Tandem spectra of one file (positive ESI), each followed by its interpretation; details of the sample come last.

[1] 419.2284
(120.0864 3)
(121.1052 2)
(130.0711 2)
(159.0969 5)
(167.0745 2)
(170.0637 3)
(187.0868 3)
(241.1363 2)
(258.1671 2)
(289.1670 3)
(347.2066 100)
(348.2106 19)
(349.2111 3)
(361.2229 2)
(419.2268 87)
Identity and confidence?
C18H36NaO9+; most likely C18H36O9 as [M+Na]+. No structure assigned. Likely class: Carboxylic acids and derivatives. (p = 0.87). Eluted at 242 s.
Chance of each structure for C18H36O9 [M+Na]+: CCCOCCOCCOCCOCCOCCOCCOCCC(=O)O: 0.06; O=C(O)CCOCCCOCCCOCCCOCCCOCC(O)CO (in silico): 0.04; CC(C)OCCOCCOCCOCCOCCOCCOCCC(=O)O: 0.04; COCCOCCOCCOCCOCCCOCCCOCCC(=O)O (in silico): 0.03; something else: 0.83

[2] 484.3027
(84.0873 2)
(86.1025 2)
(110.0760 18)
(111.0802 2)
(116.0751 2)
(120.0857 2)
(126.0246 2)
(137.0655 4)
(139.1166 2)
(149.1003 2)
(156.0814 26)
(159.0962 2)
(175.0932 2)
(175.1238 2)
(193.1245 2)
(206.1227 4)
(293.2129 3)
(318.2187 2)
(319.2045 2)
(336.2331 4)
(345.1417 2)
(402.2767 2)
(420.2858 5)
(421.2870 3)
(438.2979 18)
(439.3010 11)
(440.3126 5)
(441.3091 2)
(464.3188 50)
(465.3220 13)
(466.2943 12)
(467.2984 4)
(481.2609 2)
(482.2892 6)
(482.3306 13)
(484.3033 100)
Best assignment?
Neutral losses: H2O to 466.2943, CH2O2 to 438.2979, CH2O2 + H2O to 420.2858. No confident formula. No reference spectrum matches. Eluted at 243 s.

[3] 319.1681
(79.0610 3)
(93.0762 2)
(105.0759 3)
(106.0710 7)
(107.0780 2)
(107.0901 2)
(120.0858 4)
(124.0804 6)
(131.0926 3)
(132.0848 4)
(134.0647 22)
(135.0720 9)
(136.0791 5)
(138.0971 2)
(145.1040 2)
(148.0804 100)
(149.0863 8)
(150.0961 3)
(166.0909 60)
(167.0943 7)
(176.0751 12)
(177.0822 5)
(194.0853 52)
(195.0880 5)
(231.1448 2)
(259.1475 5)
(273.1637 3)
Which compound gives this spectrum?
Ion formula C17H23N2O4+; adduct and structure open. A better scan would help confirm this. Much of the strong signal is not assigned to this ion. Eluted at 244 s.

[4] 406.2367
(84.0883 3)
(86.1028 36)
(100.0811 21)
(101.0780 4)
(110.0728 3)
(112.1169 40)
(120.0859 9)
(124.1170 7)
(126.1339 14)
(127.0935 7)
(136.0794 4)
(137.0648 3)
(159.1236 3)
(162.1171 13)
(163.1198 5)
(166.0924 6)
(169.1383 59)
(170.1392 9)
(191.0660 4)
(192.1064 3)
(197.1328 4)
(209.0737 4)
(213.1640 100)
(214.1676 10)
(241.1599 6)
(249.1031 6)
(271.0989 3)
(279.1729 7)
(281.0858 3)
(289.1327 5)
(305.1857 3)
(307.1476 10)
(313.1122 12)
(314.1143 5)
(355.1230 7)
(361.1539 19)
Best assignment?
Tentative composition C21H32N3O5+. A better scan would help confirm this. Much of the strong signal is not assigned to this ion. Eluted at 246 s.

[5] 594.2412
(126.0269 24)
(159.1207 4) C9H19S+
(185.1383 3)
(199.1525 6) C12H23S+
(208.0679 23)
(209.1372 9) C13H21S+
(211.1521 4)
(213.1685 6) C13H25S+
(225.1673 4)
(227.1478 19) C13H23OS+
(227.1855 5) C14H27S+
(229.1629 4)
(241.1985 4)
(253.1610 7) C18H21O+
(295.2068 4)
(317.2296 7)
(319.2461 16)
(320.2461 4)
(335.2400 42)
(336.2442 12)
(337.2559 47)
(338.2594 10)
(352.1606 6)
(353.2518 13)
(354.2542 3)
(355.2663 3)
(378.1750 4)
(460.2538 33)
(461.2564 11)
(462.2687 100)
(463.2723 24)
(464.2758 4)
(478.2635 56)
(479.2665 19)
(480.2775 16)
(591.2643 5)
Which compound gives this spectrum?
Tentative composition C26H44NO10S2+. (p = 0.64). Eluted at 247 s.
Chance of each structure for C26H43NO10S2 [M+H]+: CC(CCC(=O)NCCS(=O)(=O)O)C1CCC2C3C(O)C=C4CC(OS(=O)(=O)O)CCC4(C)C3CC(O)C12C: 0.30; something else: 0.70

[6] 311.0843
(92.0554 22)
(93.0610 2)
(108.0498 40) C3H10NOS+
(109.0532 2)
(110.0644 2)
(125.0637 3)
(127.0558 4)
(141.0579 4)
(154.0661 11)
(155.0734 9)
(156.0161 41)
(156.0817 100) C11H10N+
(157.0847 6)
(173.0632 9) C8H13O2S+
(218.0270 7)
(230.0841 5)
(245.1072 13)
(311.0839 18) C12H15N4O4S+ precursor
Annotation?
Likely Sulfadimethoxine, COc1cc(NS(=O)(=O)c2ccc(N)cc2)nc(OC)n1 (C12H14N4O4S, [M+H]+). (p = 0.78). Eluted at 248 s.
Chance of each structure for C12H14N4O4S [M+H]+: Sulfadimethoxine, COc1cc(NS(=O)(=O)c2ccc(N)cc2)nc(OC)n1: 0.78; sulphamoprine, COc1cc(OC)nc(NS(=O)(=O)c2ccc(N)cc2)n1: 0.09; Sulfadoxine, COc1ncnc(NS(=O)(=O)c2ccc(N)cc2)c1OC: 0.05; something else: 0.08

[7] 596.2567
(126.0271 17)
(145.1061 2)
(159.1217 4) C9H19S+
(185.1367 2)
(199.1519 6) C12H23S+
(208.0679 15)
(209.1369 5) C13H21S+
(211.1526 3)
(213.1674 5) C13H25S+
(225.1694 3)
(227.1471 13) C13H23OS+
(227.1833 6) C14H27S+
(228.1497 2)
(229.1614 3)
(241.1626 3)
(241.1986 4)
(295.2102 3)
(295.2454 2)
(319.2441 15) C24H31+
(320.2504 4)
(335.2408 10)
(336.2435 3)
(337.2555 49)
(338.2586 14)
(352.1598 4)
(353.2504 3)
(354.1760 2)
(460.2545 10)
(461.2567 3)
(462.2695 100)
(463.2725 34)
(464.2712 8)
(478.2646 14)
(479.2664 4)
(480.2793 9)
(481.2826 3)
Annotation?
Tentatively 3-Sulfocholyltaurine, CC(CCC(=O)NCCS(=O)(=O)O)C1CCC2C3C(O)CC4CC(OS(=O)(=O)O)CCC4(C)C3CC(O)C12C or a related isomer (C26H45NO10S2, [M+H]+). (p = 0.52). Eluted at 248 s.
Chance of each structure for C26H45NO10S2 [M+H]+: 3-Sulfocholyltaurine, CC(CCC(=O)NCCS(=O)(=O)O)C1CCC2C3C(O)CC4CC(OS(=O)(=O)O)CCC4(C)C3CC(O)C12C: 0.40; CC(CCC(=O)NCCS(=O)(=O)O)C1CCC2C3C(OS(=O)(=O)O)CC4CC(O)CCC4(C)C3CC(O)C12C: 0.13; CC(CCC(=O)NCCS(=O)(=O)O)C1CCC2C3C(OS(=O)(=O)O)C(O)C4CC(O)CCC4(C)C3CCC12C: 0.06; something else: 0.41

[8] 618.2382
(148.0088 80)
(149.0098 3)
(267.1747 4)
(295.2081 3)
(337.2552 14)
(338.2619 4)
(359.2375 9)
(377.2471 8)
(393.2430 6)
(395.2594 58)
(396.2611 15)
(411.2541 7)
(413.2695 6)
(462.2696 24)
(463.2733 10)
(464.2694 8)
(477.9930 5)
(481.2473 3)
(484.2517 87)
(485.2541 29)
(486.2493 4)
(500.2145 8)
(502.2617 85)
(503.2637 31)
(504.2482 10)
(518.2370 10)
(520.2712 100) C26H43NNaO6S+ (H2O4S lost)
(521.2729 32)
(522.2516 30)
(523.2546 8)
(536.2394 27)
(537.2424 9)
(538.2795 21)
(539.2814 9)
(540.0115 6)
(554.2529 3)
What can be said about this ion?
Tentatively 3-Sulfocholyltaurine, CC(CCC(=O)NCCS(=O)(=O)O)C1CCC2C3C(O)CC4CC(OS(=O)(=O)O)CCC4(C)C3CC(O)C12C or a related isomer (C26H45NO10S2, [M+Na]+). (p = 0.51). Eluted at 251 s.
Chance of each structure for C26H45NO10S2 [M+Na]+: 3-Sulfocholyltaurine, CC(CCC(=O)NCCS(=O)(=O)O)C1CCC2C3C(O)CC4CC(OS(=O)(=O)O)CCC4(C)C3CC(O)C12C: 0.13; CC(CCC(=O)NCCS(=O)(=O)O)C1CCC2C3C(OS(=O)(=O)O)CC4CC(O)CCC4(C)C3CC(O)C12C: 0.09; CC(CCC(=O)NCCS(=O)(=O)O)C1CCC2C3C(OS(=O)(=O)O)C(O)C4CC(O)CCC4(C)C3CCC12C: 0.07; something else: 0.71

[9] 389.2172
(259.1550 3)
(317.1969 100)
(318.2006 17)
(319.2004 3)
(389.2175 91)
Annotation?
Tentatively CCCCOCCOCCOCCOCCOCCOCCC(=O)O (C17H34O8, [M+Na]+). A better scan would help confirm this. (p = 0.63). Eluted at 252 s.
Chance of each structure for C17H34O8 [M+Na]+: CCCCOCCOCCOCCOCCOCCOCCC(=O)O: 0.63; something else: 0.37

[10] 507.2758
(85.0342 10)
(91.0584 2)
(108.0178 3)
(109.1058 4)
(111.0473 3)
(111.0856 4)
(119.0897 5) C6H15S+
(123.0863 4)
(126.0273 28)
(133.1087 3)
(137.1005 10)
(144.1066 13)
(161.1382 4) C9H21S+
(162.1172 4)
(175.1180 2)
(175.1529 11)
(185.1359 8) C11H21S+
(186.1435 2)
(193.1637 4)
(203.1472 14) C11H23OS+
(204.1507 3)
(221.1579 38) C11H25O2S+
(222.1610 7)
(305.1722 3)
(323.1889 7)
(328.1603 4) C16H26NO4S+
(346.1724 6) C16H28NO5S+
(381.2779 12)
(382.2615 71)
(383.2658 15)
(408.1111 2)
(435.2586 18) C20H39N2O6S+ (C3H4O2 lost)
(436.2623 7)
(448.1986 3)
(450.1580 2)
(507.2763 100) C23H43N2O8S+ precursor
Annotation?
Tentative composition C23H43N2O8S+. (p = 0.51). Eluted at 253 s.

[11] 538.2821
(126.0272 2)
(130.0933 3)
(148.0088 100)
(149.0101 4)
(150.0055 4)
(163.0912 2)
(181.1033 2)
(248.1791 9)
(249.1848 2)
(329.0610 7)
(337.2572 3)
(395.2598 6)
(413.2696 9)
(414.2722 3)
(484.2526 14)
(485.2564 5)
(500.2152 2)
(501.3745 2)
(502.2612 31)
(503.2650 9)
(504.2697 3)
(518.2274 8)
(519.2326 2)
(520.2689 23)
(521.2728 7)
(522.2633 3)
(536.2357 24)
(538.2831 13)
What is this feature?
Ion formula C26H45NNaO7S+; adduct and structure open. Much of the strong signal is not assigned to this ion. Eluted at 256 s.

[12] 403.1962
(105.0740 2)
(126.0273 3)
(147.1184 2)
(273.1321 3)
(273.1719 9) C14H25O5+
(331.1756 100)
(332.1798 16)
(345.1884 10) C15H30NaO7+ (C2H2O2 lost)
(346.1947 3)
(357.1561 3)
(403.1968 95) C17H32NaO9+ precursor
Annotation?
C17H32NaO9+; most likely C17H32O9 as [M+Na]+. No structure assigned. Likely class: Carboxylic acids and derivatives. (p = 0.83). Eluted at 257 s.
Chance of each structure for C17H32O9 [M+Na]+: C=CCOCCOCCOCCOCCOCCOCCOCC(=O)O: 0.21; C=COCCOCCOCCOCCOCCOCCOCCC(=O)O: 0.13; C=CC(=O)OCCOCCOCCOCCOCCOCCOCCO: 0.04; something else: 0.62

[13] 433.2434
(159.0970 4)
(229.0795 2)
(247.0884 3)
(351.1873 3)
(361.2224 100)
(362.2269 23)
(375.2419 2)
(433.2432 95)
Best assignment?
C19H38NaO9+; most likely C19H38O9 as [M+Na]+. No structure assigned. (p = 0.71). Eluted at 258 s.
Chance of each structure for C19H38O9 [M+Na]+: CCCCOCCOCCOCCOCCOCCOCCOCCC(=O)O: 0.23; something else: 0.77

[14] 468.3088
(86.1026 4)
(107.0907 2)
(109.1076 4)
(110.0763 62)
(111.0790 3)
(112.0926 3)
(133.1092 3)
(135.1219 2)
(147.1209 3)
(151.1182 3)
(155.1130 3)
(156.0815 93) C11H10N+
(157.0839 7)
(157.1397 3)
(159.1208 3)
(161.1368 2)
(180.1066 7)
(185.1346 3)
(199.1834 3)
(217.1385 5)
(227.1801 3)
(244.1688 4)
(245.1314 3)
(277.2198 4)
(297.1258 2)
(303.1723 2)
(322.1866 2)
(344.1766 2)
(404.2944 2)
(421.2831 2)
(422.3035 17) C23H40N3O4+ (CH2O2 lost)
(423.3044 10)
(424.3150 2)
(466.2948 5)
(468.3083 100) C24H42N3O6+ precursor
Best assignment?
C24H42N3O6+; most likely C24H41N3O6 as [M+H]+. No structure assigned. A better scan would help confirm this. (p = 0.74). Eluted at 259 s.

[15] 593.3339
(343.1682 100)
(344.1745 65)
(345.1781 13)
(466.2353 6) C26H32N3O5+
(467.2420 6) C28H35O6+
(468.2510 13) C26H34N3O5+
(469.2572 11) C28H37O6+
(470.2621 3)
(591.3189 14)
(593.3342 22) C33H45N4O6+ precursor
Which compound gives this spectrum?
C33H45N4O6+; most likely C33H44N4O6 as [M+H]+. No structure assigned. (p = 0.88). Eluted at 262 s.
Chance of each structure for C33H44N4O6 [M+H]+: CCC1=C(C)C(=O)NC1CC1=NC(=Cc2[nH]c(CC3NC(=O)C(CC)C3C)c(C)c2CCC(=O)O)C(CCC(=O)O)=C1C (in silico): 0.12; CCC=C(C)C(Cc1[nH]c(C=C2N=C(CC3NC(=O)C(C)=C3CC)C(C)=C2CCC(=O)O)c(CCC(=O)O)c1C)NC=O: 0.04; something else: 0.84

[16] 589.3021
(343.1682 100)
(344.1743 46)
(345.1777 4)
(466.2360 7)
(467.2424 6)
(468.2509 10) C26H34N3O5+
(469.2586 6)
Annotation?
Tentatively C=CC1=C(C)C(CC2=NC(=Cc3[nH]c(CC4NC(=O)C(C)=C4CC)c(C)c3CCC(=O)O)C(CCC(=O)O)=C2C)NC1=O (C33H40N4O6, [M+H]+). Likely class: Tetrapyrroles and derivatives. (p = 0.55). Eluted at 263 s.
Chance of each structure for C33H40N4O6 [M+H]+: C=CC1=C(C)C(CC2=NC(=Cc3[nH]c(CC4NC(=O)C(C)=C4CC)c(C)c3CCC(=O)O)C(CCC(=O)O)=C2C)NC1=O: 0.55; something else: 0.45

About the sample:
Species: Mus musculus
MS platform: impact
Infection phase: post
Time: day 21 post-infection
Extract: 50% methanol
Method: LC-MS C18 positive ESI, maXis Impact
Health: healthy
Material: feces
Treatment: uninfected control
Latitude and longitude as deposited: 32.84 N, 117.26 W
Tags: Chagas, fecal, Trypanosoma cruzi
